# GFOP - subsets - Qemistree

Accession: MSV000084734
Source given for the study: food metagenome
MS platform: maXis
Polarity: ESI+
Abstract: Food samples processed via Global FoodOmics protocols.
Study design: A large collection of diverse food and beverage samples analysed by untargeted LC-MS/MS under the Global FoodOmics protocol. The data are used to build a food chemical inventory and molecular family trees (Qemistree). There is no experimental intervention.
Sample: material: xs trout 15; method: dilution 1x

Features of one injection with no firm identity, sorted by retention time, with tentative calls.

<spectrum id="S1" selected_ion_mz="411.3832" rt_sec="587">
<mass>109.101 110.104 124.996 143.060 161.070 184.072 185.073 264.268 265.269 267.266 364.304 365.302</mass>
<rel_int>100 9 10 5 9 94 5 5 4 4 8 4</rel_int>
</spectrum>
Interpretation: Small ions: 143.060 C9H7N2+, 109.101 C8H13+.

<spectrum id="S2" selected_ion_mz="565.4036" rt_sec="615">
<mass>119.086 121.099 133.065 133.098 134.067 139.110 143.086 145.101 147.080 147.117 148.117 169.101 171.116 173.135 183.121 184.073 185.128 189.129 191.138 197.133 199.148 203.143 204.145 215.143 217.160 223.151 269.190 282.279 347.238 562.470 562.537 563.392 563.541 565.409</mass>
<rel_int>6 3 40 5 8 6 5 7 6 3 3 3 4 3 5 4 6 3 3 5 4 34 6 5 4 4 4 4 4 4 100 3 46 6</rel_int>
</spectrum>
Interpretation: Ion formula probably C40H53O2+. Much of the strong signal is not assigned to this ion.

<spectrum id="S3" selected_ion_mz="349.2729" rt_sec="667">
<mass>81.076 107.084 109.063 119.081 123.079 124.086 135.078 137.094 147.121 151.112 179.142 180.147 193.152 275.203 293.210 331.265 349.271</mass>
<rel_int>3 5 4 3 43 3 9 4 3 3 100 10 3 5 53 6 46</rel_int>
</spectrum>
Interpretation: Likely formula C22H36O3 ([M+H]+, ion C22H37O3+).
Peaks: 123.079: C8H11O+ | 179.142: C12H19O+ (C10H18O2 lost) | 293.210: C18H29O3+ (C4H8 lost) | 331.265: C22H35O2+ (H2O lost) | 349.271: C22H37O3+ precursor
Candidates for C22H36O3 [M+H]+, with the chance of each: CCCC=Cc1oc(CCCCCCCCCCC(=O)O)c(C)c1C, p=0.23 | not listed, p=0.77

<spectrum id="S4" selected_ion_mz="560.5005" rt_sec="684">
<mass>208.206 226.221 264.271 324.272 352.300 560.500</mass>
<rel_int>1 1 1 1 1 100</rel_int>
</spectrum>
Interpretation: Ion formula probably C36H66NO3+. A better scan would help confirm this.

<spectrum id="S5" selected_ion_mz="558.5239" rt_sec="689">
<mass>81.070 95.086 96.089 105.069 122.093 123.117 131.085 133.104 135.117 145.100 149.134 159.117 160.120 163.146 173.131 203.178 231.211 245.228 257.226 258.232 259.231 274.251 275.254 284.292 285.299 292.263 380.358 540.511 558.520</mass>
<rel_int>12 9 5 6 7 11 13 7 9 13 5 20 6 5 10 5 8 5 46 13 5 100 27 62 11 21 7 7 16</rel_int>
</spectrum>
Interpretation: Tentatively the lipid Cer 37:3;O2 (C37H69NO3, [M+H-H2O]+).
Peaks: 81.070: C6H9+ | 95.086: C7H11+ | 105.069: C8H9+ | 123.117: C9H15+ | 131.085: C10H11+ | 135.117: C10H15+ | 159.117: C12H15+ | 203.178: C15H23+ | 231.211: C17H27+ | 257.226: C19H29+ | 258.232: C19H30+• | 274.251: C19H32N+ | 284.292: C18H38NO+ | 292.263: C19H34NO+ | 540.511: C37H66NO+ (H2O lost) | 558.520: C37H68NO2+ precursor

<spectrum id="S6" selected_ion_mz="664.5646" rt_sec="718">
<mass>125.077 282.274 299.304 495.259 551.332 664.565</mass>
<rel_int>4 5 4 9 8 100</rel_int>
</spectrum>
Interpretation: Composition C42H75NNaO3+; not identified further. This ion alone may not settle the call.

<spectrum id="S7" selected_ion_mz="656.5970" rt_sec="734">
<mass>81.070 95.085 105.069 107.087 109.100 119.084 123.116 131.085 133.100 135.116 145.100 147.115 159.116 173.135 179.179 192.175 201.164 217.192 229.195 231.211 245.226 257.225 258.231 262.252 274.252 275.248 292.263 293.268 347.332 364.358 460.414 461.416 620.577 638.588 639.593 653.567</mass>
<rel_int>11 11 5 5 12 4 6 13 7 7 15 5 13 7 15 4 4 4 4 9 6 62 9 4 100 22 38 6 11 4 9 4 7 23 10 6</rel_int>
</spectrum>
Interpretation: Tentatively the lipid Cer 43:5;O2 (C43H77NO3, [M+H]+).
Peaks: 81.070: C6H9+ | 95.085: C7H11+ | 105.069: C8H9+ | 109.100: C8H13+ | 123.116: C9H15+ | 131.085: C10H11+ | 135.116: C10H15+ | 145.100: C11H13+ | 159.116: C12H15+ | 179.179: C13H23+ | 192.175: C13H22N+ | 231.211: C17H27+ | 245.226: C18H29+ | 257.225: C19H29+ | 274.252: C19H32N+ | 292.263: C19H34NO+ | 347.332: C24H43O+ | 364.358: C24H46NO+ | 460.414: C30H54NO2+ (C13H24O lost) | 620.577: C43H74NO+ (2 H2O lost) | 638.588: C43H76NO2+ (H2O lost)

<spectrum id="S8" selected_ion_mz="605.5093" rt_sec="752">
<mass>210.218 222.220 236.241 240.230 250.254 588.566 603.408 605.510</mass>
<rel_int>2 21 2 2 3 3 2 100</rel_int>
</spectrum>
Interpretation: Ranked ion formulas (unconfirmed): C33H69N2O7+, score 0.11.

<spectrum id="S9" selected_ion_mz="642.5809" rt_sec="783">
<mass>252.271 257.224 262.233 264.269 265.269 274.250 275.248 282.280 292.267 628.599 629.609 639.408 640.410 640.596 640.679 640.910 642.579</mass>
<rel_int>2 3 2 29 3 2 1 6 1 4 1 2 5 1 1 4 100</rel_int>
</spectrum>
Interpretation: Tentatively the lipid Cer 40:2;O2 (C40H77NO3, [M+Na]+). This ion alone may not settle the call.
Peaks: 264.269: C18H34N+ | 274.250: C17H33NNa+ | 282.280: C18H36NO+ | 642.579: C40H77NNaO3+ precursor
